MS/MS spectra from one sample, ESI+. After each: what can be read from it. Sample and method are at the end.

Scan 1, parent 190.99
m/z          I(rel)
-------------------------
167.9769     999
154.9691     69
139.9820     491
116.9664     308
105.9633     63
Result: Reads as inorganic or metal-containing ion. It comes off at 266 s.

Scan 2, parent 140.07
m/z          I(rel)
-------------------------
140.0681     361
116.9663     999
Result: Reads as inorganic or metal-containing ion. It comes off at 266 s.

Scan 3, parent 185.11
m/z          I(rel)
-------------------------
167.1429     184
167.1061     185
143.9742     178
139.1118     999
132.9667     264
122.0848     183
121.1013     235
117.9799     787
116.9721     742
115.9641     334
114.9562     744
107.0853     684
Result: Reads as inorganic or metal-containing ion. This scan alone may not settle the call. It comes off at 266 s.

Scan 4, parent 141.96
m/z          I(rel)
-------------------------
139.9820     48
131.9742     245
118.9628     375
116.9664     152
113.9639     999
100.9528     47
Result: Reads as inorganic or metal-containing ion. It comes off at 265 s.

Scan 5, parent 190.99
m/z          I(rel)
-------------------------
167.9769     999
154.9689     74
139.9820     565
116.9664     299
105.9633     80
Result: Reads as inorganic or metal-containing ion. It comes off at 260 s.

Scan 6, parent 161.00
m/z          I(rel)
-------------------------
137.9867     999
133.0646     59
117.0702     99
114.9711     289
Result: Reads as inorganic or metal-containing ion. It comes off at 262 s.

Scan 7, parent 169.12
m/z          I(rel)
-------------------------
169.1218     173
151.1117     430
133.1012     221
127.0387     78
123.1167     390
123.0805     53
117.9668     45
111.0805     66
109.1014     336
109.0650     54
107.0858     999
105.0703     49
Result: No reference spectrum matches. No confident formula. It comes off at 261 s.

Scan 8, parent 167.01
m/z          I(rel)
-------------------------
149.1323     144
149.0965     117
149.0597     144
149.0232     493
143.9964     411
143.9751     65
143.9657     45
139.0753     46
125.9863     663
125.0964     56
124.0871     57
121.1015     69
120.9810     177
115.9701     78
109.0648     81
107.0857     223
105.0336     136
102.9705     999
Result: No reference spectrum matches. No confident formula. It comes off at 266 s.

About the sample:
MS platform: qExactive
Method: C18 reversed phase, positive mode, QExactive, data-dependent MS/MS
Run type: blank
Study: Fermentation Festival Samples GNPS
MassIVE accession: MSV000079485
